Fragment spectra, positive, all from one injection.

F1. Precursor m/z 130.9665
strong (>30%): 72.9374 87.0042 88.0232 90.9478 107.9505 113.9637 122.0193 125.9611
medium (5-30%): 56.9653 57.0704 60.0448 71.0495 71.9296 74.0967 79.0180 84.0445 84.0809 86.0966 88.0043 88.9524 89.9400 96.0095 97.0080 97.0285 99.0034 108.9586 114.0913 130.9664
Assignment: Likely iron adduct ion: FeC2H5NO2+. Estimated probability 0.97. RT 0.7 min.

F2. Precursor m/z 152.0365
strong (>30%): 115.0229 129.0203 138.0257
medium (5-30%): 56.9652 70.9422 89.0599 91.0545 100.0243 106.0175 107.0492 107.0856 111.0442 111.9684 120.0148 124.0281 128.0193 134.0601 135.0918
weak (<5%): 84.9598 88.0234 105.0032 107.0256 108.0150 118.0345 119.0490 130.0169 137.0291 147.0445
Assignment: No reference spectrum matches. No formula scored well. Fragments with one fitting formula: 89.0599 C4H9O2+. RT 0.9 min.

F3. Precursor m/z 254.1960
strong (>30%): 89.0598 [C4H9O2+ (loss of C7H19NO3)] 133.0860 [C6H13O3+ (loss of C5H15NO2)] 209.1386 [C9H21O5+ (loss of C2H7N)]
medium (5-30%): 59.0496 [C3H7O+ (loss of C8H21NO4)] 103.0754 [C5H11O2+ (loss of C6H17NO3)] 107.0703 [C4H11O3+ (loss of C7H17NO2)] 147.1017 151.0966 [C6H15O4+ (loss of C5H13NO)] 191.1282 [C9H19O4+ (loss of C2H9NO)]
weak (<5%): 87.0442 103.0393 134.0895 210.1420 213.9235
Assignment: Ion C11H28NO5+, likely [M+NH4]+ of C11H24O5; structure open. Likely class: Organooxygen compounds. Estimated probability 0.76. RT 0.8 min.
Candidates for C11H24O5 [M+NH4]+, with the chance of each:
0.15 2-[2-[2-(1-ethoxypropan-2-yloxy)ethoxy]ethoxy]ethanol, CCOCC(C)OCCOCCOCCO
0.07 CCOC(C)COCCOCCOCCO (in silico)
0.78 none of these

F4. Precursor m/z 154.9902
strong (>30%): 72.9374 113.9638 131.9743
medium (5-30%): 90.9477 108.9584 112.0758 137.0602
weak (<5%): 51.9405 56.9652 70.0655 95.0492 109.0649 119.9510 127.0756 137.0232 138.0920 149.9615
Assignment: Reads as inorganic or metal-containing ion. Estimated probability 0.80. RT 0.8 min.

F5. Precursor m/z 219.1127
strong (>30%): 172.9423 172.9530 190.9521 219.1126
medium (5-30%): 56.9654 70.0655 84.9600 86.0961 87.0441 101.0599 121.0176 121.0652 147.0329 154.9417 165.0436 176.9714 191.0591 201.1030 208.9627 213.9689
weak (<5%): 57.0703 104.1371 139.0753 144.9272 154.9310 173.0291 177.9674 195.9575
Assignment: Ion formula probably C12H15N2O2+. Much of the strong signal is not assigned to this ion. RT 0.7 min.

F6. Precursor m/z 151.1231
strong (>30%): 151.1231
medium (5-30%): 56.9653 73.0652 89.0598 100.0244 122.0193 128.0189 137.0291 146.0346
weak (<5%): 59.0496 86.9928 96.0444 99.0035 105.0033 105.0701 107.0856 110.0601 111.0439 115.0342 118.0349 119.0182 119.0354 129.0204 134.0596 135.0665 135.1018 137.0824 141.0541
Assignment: Ion formula probably C9H15N2+. This scan alone may not settle the call. RT 0.7 min.

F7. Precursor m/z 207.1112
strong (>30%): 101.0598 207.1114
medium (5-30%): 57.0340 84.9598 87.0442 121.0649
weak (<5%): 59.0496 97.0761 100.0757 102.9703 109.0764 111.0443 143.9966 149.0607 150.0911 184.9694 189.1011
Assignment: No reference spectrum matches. No formula scored well. Fragments with one fitting formula: 121.0649 C8H9O+, 111.0443 C6H7O2+, 101.0598 C5H9O2+, 97.0761 C5H9N2+, 87.0442 C4H7O2+, 57.0340 C3H5O+. RT 0.6 min.

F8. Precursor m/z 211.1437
strong (>30%): 59.0496 [C3H7O+ (loss of C8H12N2O)] 89.0598 90.0630 134.0891 211.1441 [C11H19N2O2+ precursor]
medium (5-30%): 60.0530 91.0641 103.0755 [C5H11O2+ (loss of C6H8N2)] 104.0788 105.0336 [C7H5O+ (loss of C4H14N2O)] 111.0917 [C6H11N2+ (loss of C5H8O2)] 133.0862 148.1124 [C10H14N+ (loss of CH5NO2)] 149.0601 175.1230 [C11H15N2+ (loss of 2 H2O)] 188.9249 193.0985
weak (<5%): 70.0653 [C4H8N+ (loss of C7H11NO2)] 87.0442 101.0597 107.0704 113.9640 135.0910 151.0968 152.0998 163.0866 [C9H11N2O+ (loss of C2H8O)] 165.0547 193.9305
Assignment: Ion C11H19N2O2+, likely [M+H]+ of C11H18N2O2; structure open. This scan alone may not settle the call. Estimated probability 0.77. RT 0.8 min.

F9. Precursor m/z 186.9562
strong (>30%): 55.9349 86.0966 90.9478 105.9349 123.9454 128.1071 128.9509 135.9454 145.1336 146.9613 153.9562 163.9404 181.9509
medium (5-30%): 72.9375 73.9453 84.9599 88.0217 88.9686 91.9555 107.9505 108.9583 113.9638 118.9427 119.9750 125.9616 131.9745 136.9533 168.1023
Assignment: Reads as inorganic or metal-containing ion. Estimated probability 0.80. RT 0.7 min.

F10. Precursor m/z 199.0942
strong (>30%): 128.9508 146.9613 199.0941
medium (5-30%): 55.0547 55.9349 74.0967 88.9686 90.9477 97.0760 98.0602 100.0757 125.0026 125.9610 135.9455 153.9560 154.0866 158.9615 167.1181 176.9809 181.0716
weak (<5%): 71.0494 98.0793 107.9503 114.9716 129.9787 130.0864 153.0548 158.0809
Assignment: Ion formula probably C8H16NaO4+. This ion alone may not settle the call. Much of the strong signal is not assigned to this ion. RT 0.7 min.

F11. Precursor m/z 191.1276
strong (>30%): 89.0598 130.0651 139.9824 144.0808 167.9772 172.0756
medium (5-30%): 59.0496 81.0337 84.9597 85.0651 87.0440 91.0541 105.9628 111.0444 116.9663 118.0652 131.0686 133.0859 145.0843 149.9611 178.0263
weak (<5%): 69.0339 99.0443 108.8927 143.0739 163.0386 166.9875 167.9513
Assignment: Ion formula probably C9H19O4+. Much of the strong signal is not assigned to this ion. RT 0.9 min.

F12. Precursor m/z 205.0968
strong (>30%): 146.0601 [C9H8NO+ (loss of C2H5NO)] 188.0706 [C11H10NO2+ (loss of NH3)]
medium (5-30%): 55.9348 118.0652 [C8H8N+ from *c1c[nH]c2ccccc12] 128.9509 132.0806 [C9H10N+ from *Cc1c[nH]c2ccccc12] 135.9454 144.0809 [C10H10N+ (loss of CH3NO2)] 146.9613 159.0919 [C10H11N2+ tryptophan immonium] 163.9404 176.9722 181.9516 189.0738 205.0974 [C11H13N2O2+ precursor]
weak (<5%): 59.0498 70.0655 87.0441 88.9684 90.9477 105.9346 123.9457 125.9617 147.0638 153.9563 170.0600 194.9827
Assignment: Likely Tryptophan, NC(Cc1c[nH]c2ccccc12)C(=O)O (C11H12N2O2, [M+H]+). Likely class: Indoles and derivatives. Estimated probability 0.82. RT 0.8 min.
Candidates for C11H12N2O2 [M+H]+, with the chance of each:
0.82 Tryptophan, NC(Cc1c[nH]c2ccccc12)C(=O)O
0.18 none of these

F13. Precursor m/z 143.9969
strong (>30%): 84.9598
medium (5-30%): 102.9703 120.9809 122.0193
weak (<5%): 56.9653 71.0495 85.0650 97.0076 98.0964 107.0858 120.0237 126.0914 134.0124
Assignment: Reads as inorganic or metal-containing ion. This scan alone may not settle the call. Estimated probability 0.78. RT 0.7 min.

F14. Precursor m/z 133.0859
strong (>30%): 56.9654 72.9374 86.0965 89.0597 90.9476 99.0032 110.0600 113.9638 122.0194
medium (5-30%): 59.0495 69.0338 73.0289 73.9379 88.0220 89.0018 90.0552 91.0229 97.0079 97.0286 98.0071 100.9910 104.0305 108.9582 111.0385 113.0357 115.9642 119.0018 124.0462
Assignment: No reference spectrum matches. No formula scored well. Fragments with one fitting formula: 90.0552 C3H8NO2+, 89.0597 C4H9O2+, 73.0289 C3H5O2+, 59.0495 C3H7O+. RT 0.9 min.

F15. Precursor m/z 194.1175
strong (>30%): 135.0441 [C8H7O2+ (loss of C3H9N)] 194.1175 [C11H16NO2+ precursor]
medium (5-30%): 58.0656 [C3H8N+ (loss of C8H8O2)] 70.0654 [C4H8N+ (loss of C7H8O2)] 89.0598 108.0443 [C6H6NO+ (loss of C5H10O)] 126.0552 [C6H8NO2+ (loss of C5H8)] 149.0709 149.1072 150.0744 176.9715 177.0998
weak (<5%): 86.0599 98.0600 [C5H8NO+ (loss of C6H8O)] 107.0489 [C7H7O+ (loss of C4H9NO)] 115.0754 128.9503 129.0198 133.0853 138.0254 142.9781 149.0590 [C9H9O2+ (loss of C2H7N)] 170.9730 175.0862 176.0705 177.1142 177.1383 188.9233
Assignment: Ion C11H16NO2+, likely [M+H]+ of C11H15NO2; structure open. Estimated probability 0.82. RT 0.8 min.

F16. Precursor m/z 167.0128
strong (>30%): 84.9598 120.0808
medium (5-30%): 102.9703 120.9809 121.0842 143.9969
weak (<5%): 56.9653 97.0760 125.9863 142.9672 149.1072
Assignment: Likely calcium adduct ion: CaC5H7N2O2+. Estimated probability 0.86. RT 0.7 min.

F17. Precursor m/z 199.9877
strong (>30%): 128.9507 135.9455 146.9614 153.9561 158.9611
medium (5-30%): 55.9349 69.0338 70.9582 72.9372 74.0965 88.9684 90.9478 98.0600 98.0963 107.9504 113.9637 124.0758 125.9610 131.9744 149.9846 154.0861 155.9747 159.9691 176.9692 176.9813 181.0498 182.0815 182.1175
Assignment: Reads as inorganic or metal-containing ion. Estimated probability 0.80. RT 0.8 min.

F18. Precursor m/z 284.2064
strong (>30%): 89.0598 [C4H9O2+ (loss of C8H21NO4)] 133.0860 [C6H13O3+ (loss of C6H17NO3)] 239.1490 [C10H23O6+ (loss of C2H7N)]
medium (5-30%): 151.0970 [C6H15O4+ (loss of C6H15NO2)] 177.1123
weak (<5%): 107.0701 134.0893 195.1234 [C8H19O5+ (loss of C4H11NO)] 240.1525
Assignment: Tentatively 3,6,9,12,15-Pentaoxaheptadecan-1-ol, CCOCCOCCOCCOCCOCCO (C12H26O6, [M+NH4]+). Likely class: Organooxygen compounds. Estimated probability 0.55. RT 0.7 min.
Candidates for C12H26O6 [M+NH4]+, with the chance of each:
0.55 3,6,9,12,15-Pentaoxaheptadecan-1-ol, CCOCCOCCOCCOCCOCCO
0.45 none of these

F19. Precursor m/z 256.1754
strong (>30%): 89.0598 [C4H9O2+ (loss of C6H17NO4)] 133.0860 [C6H13O3+ (loss of C4H13NO3)] 239.1491 [C10H23O6+ (loss of NH3)]
medium (5-30%): 177.1125 [C8H17O4+ (loss of C2H9NO2)]
weak (<5%): 90.0631 107.0705 134.0894 151.0967 [C6H15O4+ (loss of C4H11NO2)] 179.0337 195.1231 221.0446 240.1527
Assignment: [M+NH4]+ of C10H22O6; probably pentaethylene glycol, OCCOCCOCCOCCOCCO or a near isomer. Likely class: Organooxygen compounds. Estimated probability 0.75. RT 0.7 min.
Candidates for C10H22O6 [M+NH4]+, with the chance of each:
0.46 pentaethylene glycol, OCCOCCOCCOCCOCCO
0.54 none of these

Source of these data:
Source: Homo sapiens
Acquired on: Q Exactive
Material: saliva
Extract: 80% methanol
Time: 10:00 h
Study: SEED - Saliva Dataset
Keywords: saliva, human, SEED
